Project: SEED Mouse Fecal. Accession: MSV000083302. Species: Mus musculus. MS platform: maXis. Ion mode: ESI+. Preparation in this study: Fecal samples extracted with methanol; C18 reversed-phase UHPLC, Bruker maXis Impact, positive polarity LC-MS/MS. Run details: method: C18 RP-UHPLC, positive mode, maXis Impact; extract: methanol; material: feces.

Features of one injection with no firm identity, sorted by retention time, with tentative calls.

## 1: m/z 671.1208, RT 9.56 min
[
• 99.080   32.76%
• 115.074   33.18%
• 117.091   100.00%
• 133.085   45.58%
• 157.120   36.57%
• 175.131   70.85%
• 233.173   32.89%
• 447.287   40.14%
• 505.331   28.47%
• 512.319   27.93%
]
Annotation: No formula scored well. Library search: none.

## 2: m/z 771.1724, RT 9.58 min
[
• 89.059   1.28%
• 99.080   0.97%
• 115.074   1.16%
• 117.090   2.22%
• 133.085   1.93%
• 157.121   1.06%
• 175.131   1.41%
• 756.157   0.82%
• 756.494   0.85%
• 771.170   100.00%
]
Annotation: Low-mass fragments fit 89.059 C4H9O2+. Often a marker: 89.059 (polyethylene glycol unit); isomers are possible. No formula scored well. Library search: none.

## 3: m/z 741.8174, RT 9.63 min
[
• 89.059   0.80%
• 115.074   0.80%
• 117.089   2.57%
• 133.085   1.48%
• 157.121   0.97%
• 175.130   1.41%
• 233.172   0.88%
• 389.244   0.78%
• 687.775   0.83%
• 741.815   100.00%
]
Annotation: Low-mass fragments fit 89.059 C4H9O2+. Often a marker: 89.059 (polyethylene glycol unit); isomers are possible. No formula scored well. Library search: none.

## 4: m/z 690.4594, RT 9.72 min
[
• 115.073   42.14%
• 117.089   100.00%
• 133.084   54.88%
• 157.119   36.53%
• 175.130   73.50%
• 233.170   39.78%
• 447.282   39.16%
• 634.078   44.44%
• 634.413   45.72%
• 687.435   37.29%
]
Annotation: No formula scored well. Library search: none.

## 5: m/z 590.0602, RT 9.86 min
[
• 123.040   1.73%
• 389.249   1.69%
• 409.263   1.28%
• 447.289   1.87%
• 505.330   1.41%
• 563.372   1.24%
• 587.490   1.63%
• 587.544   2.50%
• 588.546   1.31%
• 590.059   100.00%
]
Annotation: Reads as inorganic or metal-containing ion. A better scan would help confirm this.

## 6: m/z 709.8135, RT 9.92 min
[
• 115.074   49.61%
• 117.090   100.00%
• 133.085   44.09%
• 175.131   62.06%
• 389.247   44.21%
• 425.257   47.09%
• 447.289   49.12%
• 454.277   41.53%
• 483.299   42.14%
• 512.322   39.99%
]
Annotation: No formula scored well. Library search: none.

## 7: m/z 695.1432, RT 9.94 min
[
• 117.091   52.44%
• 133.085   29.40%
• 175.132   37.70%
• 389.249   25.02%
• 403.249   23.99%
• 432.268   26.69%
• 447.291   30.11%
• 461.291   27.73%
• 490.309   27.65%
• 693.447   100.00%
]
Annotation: No formula scored well. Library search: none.

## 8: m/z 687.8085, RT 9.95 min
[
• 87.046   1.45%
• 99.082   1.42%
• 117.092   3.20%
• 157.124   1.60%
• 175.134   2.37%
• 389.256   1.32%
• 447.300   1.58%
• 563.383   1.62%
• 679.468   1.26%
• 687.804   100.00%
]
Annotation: Low-mass fragments fit 117.092 C6H13O2+. No formula scored well. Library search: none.

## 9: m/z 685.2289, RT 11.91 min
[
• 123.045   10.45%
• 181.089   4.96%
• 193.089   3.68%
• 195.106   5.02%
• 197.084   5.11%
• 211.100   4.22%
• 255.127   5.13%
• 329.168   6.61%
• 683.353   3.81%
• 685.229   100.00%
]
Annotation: Low-mass fragments fit 123.045 C7H7O2+. No formula scored well. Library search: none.

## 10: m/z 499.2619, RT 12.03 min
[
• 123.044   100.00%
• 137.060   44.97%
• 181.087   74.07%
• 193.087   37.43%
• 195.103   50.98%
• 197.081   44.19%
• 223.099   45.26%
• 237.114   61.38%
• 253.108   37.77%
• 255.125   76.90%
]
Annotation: Formula candidates: C28H39N2O4S+ (score 0.11, explains 96%). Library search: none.

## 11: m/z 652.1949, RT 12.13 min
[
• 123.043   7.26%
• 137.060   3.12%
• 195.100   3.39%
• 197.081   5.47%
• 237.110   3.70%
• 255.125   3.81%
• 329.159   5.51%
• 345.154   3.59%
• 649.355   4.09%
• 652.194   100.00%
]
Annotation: Formula candidates: C40H30NO8+ (score 0.10, explains 90%). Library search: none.
